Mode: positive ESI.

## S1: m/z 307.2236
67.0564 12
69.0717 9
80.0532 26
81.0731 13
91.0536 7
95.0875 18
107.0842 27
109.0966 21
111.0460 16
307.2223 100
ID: Composition C17H32NaO3+; not identified further. This ion alone may not settle the call. Eluted at 7.7 min.

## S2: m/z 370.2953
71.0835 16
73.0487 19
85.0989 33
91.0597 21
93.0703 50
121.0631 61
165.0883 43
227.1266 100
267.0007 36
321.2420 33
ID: Best ion formula, uncertain: C21H40NO4+. This scan alone may not settle the call. Some main peaks are unassigned, so the spectrum may be mixed. Eluted at 7.8 min.

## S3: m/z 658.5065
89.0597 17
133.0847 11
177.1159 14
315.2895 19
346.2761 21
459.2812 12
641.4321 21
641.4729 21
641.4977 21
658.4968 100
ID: Fragments with one fitting formula: 89.0597 C4H9O2+. Commonly read as 89.0597 (polyethylene glycol unit), though other structures fit. Eluted at 7.8 min.

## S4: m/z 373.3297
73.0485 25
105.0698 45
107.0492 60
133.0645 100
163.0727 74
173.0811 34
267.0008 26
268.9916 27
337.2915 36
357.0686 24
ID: Fragments with one fitting formula: 105.0698 C8H9+. Eluted at 7.8 min.

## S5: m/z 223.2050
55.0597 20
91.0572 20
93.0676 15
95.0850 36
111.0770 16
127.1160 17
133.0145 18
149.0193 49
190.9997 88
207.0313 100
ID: Likely siloxane background ion. Confidence 0.95. Eluted at 7.9 min.

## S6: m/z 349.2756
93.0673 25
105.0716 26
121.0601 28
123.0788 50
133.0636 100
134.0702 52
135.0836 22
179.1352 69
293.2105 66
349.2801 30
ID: Best ion formula, uncertain: C22H37O3+. This scan alone may not settle the call. Eluted at 7.8 min.

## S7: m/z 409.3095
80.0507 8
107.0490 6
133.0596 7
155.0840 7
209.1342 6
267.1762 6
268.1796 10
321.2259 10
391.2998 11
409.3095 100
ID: Best ion formula, uncertain: C28H41O2+. Eluted at 7.9 min.

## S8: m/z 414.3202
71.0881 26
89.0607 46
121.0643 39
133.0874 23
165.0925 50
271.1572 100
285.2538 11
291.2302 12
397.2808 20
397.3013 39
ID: Composition C23H44NO5+; not identified further. This scan alone may not settle the call. Eluted at 7.8 min.

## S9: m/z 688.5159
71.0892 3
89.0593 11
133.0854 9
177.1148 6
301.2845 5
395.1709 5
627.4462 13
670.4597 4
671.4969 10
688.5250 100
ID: Composition C34H74NO12+; not identified further. Class: Organooxygen compounds. This scan alone may not settle the call. Confidence 0.91. Eluted at 7.9 min.
Assigned peaks: 688.5250 = precursor | 671.4969 = C34H71O12+ (NH3 lost) | 133.0854 = C6H13O3+ | 89.0593 = C4H9O2+

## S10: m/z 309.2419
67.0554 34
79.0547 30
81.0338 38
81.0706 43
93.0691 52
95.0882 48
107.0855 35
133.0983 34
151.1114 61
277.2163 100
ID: Likely the lipid FA 18:3;O methyl ester (C19H32O3, [M+H]+). Confidence 0.72. Eluted at 7.9 min.
Assigned peaks: 277.2163 = C18H29O2+ (CH4O lost) | 151.1114 = C10H15O+ (C9H18O2 lost) | 107.0855 = C8H11+ | 93.0691 = C7H9+ | 81.0706 = C6H9+ | 81.0338 = C5H5O+ | 79.0547 = C6H7+ | 67.0554 = C5H7+

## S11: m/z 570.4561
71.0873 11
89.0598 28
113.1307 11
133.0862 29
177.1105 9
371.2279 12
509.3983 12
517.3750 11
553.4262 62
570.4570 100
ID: Ion C29H64NO9+, likely [M+NH4]+ of C29H60O9; structure open. This scan alone may not settle the call. Confidence 0.90. Eluted at 7.9 min.
Ranked candidates for C29H60O9 [M+NH4]+: CCCCCCCCCCCCCOCCOCCOCCOCCOCCOCCOCCOCCO (0.27) | CC(C)CCCCCCCCCCOCCOCCOCCOCCOCCOCCOCCOCCO (0.06) | none of these (0.67)
Assigned peaks: 570.4570 = precursor | 553.4262 = C29H61O9+ (NH3 lost) | 371.2279 = C16H35O9+ (C13H29N lost) | 177.1105 = C8H17O4+ | 133.0862 = C6H13O3+ | 89.0598 = C4H9O2+

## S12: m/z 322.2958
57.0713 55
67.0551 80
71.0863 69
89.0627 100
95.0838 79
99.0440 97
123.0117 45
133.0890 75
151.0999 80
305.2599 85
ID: Best ion formula, uncertain: C17H40NO4+. This scan alone may not settle the call. Eluted at 7.8 min.

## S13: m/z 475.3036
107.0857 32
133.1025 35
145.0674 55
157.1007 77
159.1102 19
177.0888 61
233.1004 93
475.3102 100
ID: Best ion formula, uncertain: C28H43O6+. Confidence 0.56. Eluted at 7.9 min.
Ranked candidates for C28H42O6 [M+H]+: Ambruticin, CCC1OC(C(C)=CC(C)C=CC2C(C)C2C=CC2OC(CC(=O)O)CC(O)C2O)CC=C1C (0.49) | none of these (0.51)
Assigned peaks: 475.3102 = precursor | 233.1004 = C10H17O6+ | 157.1007 = C12H13+ | 133.1025 = C10H13+ | 107.0857 = C8H11+

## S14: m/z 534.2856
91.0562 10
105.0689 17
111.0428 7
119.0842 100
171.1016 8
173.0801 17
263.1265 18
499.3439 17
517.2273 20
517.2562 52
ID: Formula candidates: C27H45NNaO6S+ 0.21. Losses from the precursor: NH3 to 517.2562. Eluted at 7.8 min.

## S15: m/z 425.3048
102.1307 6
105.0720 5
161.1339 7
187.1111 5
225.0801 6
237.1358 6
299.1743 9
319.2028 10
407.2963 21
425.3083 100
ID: Best ion formula, uncertain: C28H41O3+. This scan alone may not settle the call. Eluted at 7.8 min.

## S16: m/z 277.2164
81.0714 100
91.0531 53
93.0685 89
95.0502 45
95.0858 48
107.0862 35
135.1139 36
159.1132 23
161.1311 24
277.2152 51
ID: Composition C18H29O2+; not identified further. Possibly formed in the source. Confidence 0.98. Eluted at 7.8 min.
Assigned peaks: 277.2152 = precursor | 161.1311 = C12H17+ (C6H12O2 lost) | 107.0862 = C8H11+ (C10H18O2 lost) | 95.0858 = C7H11+ (C11H18O2 lost) | 95.0502 = C6H7O+ (C12H22O lost) | 93.0685 = C7H9+ (C11H20O2 lost) | 91.0531 = C7H7+ (C11H22O2 lost)

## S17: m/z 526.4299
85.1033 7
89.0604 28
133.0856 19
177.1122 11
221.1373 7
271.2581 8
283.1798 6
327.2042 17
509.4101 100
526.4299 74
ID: Composition C27H60NO8+; not identified further. This scan alone may not settle the call. Eluted at 7.9 min.

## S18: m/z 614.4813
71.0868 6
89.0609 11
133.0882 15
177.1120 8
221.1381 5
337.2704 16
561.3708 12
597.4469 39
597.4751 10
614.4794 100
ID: Composition C31H68NO10+; not identified further. Eluted at 7.8 min.

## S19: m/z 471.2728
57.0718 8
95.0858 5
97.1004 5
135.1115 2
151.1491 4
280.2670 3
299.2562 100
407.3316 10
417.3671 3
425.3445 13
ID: Likely the lipid LPG 15:0 (C21H43O9P, [M+H]+). Confidence 0.76. Eluted at 7.8 min.
Assigned peaks: 299.2562 = C18H35O3+ (C3H9O6P lost) | 97.1004 = C7H13+ | 95.0858 = C7H11+

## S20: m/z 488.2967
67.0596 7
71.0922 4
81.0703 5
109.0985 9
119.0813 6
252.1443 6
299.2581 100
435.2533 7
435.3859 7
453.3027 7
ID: Best ion formula, uncertain: C21H47NO9P+. This ion alone may not settle the call. Confidence 0.83. Eluted at 7.8 min.
Assigned peaks: 435.2533 = C21H40O7P+ (2 H2O + NH3 lost) | 299.2581 = C18H35O3+ (C3H12NO6P lost) | 252.1443 = C10H22NO6+ | 81.0703 = C6H9+

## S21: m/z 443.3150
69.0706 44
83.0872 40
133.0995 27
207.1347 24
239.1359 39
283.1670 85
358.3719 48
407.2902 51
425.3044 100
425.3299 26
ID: Best ion formula, uncertain: C28H43O4+. Eluted at 7.8 min.

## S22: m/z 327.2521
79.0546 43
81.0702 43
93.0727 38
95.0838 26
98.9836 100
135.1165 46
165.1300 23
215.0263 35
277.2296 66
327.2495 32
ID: Best ion formula, uncertain: C19H35O4+. Some main peaks are unassigned, so the spectrum may be mixed. Eluted at 7.9 min.

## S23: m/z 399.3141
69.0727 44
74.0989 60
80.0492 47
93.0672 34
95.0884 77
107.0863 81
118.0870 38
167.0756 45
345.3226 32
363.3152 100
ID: Best ion formula, uncertain: C23H43O5+. This scan alone may not settle the call. Eluted at 7.8 min.

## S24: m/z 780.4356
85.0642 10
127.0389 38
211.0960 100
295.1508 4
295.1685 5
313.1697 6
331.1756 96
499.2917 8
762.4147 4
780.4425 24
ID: Ion C37H66NO16+, likely [M+NH4]+ of C37H62O16; structure open. Confidence 0.98. Eluted at 7.9 min.
Ranked candidates for C37H62O16 [M+NH4]+: CC(C)CC(=O)OC1C(CO)OC(OC2(CO)OC(CO)C(OC(=O)CC(C)C)C2OC(=O)CC(C)C)C(OC(=O)CC(C)C)C1OC(=O)CC(C)C (0.28) | CC(C)CC(=O)OCC1OC(COC(=O)CC(C)C)(OC2OC(CO)C(OC(=O)CC(C)C)C(OC(=O)CC(C)C)C2OC(=O)CC(C)C)C(O)C1O (0.09) | CC(C)CC(=O)OCC1OC(CO)(OC2OC(CO)C(OC(=O)CC(C)C)C(O)C2OC(=O)CC(C)C)C(OC(=O)CC(C)C)C1OC(=O)CC(C)C (0.05) | CC(C)CC(=O)OCC1OC(OC2(CO)OC(COC(=O)CC(C)C)C(OC(=O)CC(C)C)C2OC(=O)CC(C)C)C(OC(=O)CC(C)C)C(O)C1O (0.04) | none of these (0.54)
Assigned peaks: 780.4425 = precursor | 499.2917 = C26H43O9+ | 331.1756 = C16H27O7+ | 295.1685 = C20H23O2+ | 295.1508 = C23H19+ | 211.0960 = C11H15O4+ | 127.0389 = C6H7O3+ | 85.0642 = C5H9O+

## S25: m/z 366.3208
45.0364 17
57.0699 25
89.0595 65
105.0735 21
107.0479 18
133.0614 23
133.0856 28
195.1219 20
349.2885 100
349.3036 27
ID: Composition C19H44NO5+; not identified further. This scan alone may not settle the call. Eluted at 7.7 min.

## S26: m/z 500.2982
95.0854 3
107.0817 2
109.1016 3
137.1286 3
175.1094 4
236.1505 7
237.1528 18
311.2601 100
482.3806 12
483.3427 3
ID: Likely the lipid LPG 16:1 (C22H43O9P, [M+NH4]+). Confidence 0.76. Eluted at 7.7 min.
Assigned peaks: 311.2601 = C19H35O3+ (C3H12NO6P lost) | 236.1505 = C10H22NO5+

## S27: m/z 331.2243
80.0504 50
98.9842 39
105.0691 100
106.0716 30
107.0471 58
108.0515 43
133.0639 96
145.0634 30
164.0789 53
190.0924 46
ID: Fragments with one fitting formula: 80.0504 C5H6N+. Eluted at 7.8 min.

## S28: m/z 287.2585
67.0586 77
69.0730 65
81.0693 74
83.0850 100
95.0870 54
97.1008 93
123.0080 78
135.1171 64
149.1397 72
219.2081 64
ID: Best ion formula, uncertain: C17H35O3+. Confidence 0.83. Eluted at 7.8 min.
Ranked candidates for C17H34O3 [M+H]+: methyl 11-hydroxyhexadecanoate, CCCCCC(O)CCCCCCCCCC(=O)OC (0.15) | Methyl 16-hydroxyhexadecanoate, COC(=O)CCCCCCCCCCCCCCCO (0.06) | 7-hydroxyheptadecanoic acid, CCCCCCCCCCC(O)CCCCCC(=O)O (0.03) | none of these (0.76)
Assigned peaks: 135.1171 = C10H15+ (C7H20O3 lost) | 97.1008 = C7H13+ (C10H22O3 lost) | 95.0870 = C7H11+ (C10H24O3 lost) | 83.0850 = C6H11+ | 81.0693 = C6H9+

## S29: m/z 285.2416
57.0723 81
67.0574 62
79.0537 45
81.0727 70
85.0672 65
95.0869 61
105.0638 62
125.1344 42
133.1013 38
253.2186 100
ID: Composition C17H33O3+; not identified further. Possibly formed in the source. Some main peaks are unassigned, so the spectrum may be mixed. Eluted at 7.7 min.

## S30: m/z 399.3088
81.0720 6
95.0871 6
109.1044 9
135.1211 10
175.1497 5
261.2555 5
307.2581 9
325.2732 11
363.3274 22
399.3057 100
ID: No confident match or formula. Eluted at 7.9 min.

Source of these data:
Source given for the study: unidentified soil organisms
MS platform: TripleTOF 5600
Study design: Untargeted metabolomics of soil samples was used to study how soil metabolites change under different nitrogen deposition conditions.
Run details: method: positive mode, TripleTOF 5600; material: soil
Title: Nitrogen deposition soil samples
Tags: untargeted soil metabolomics
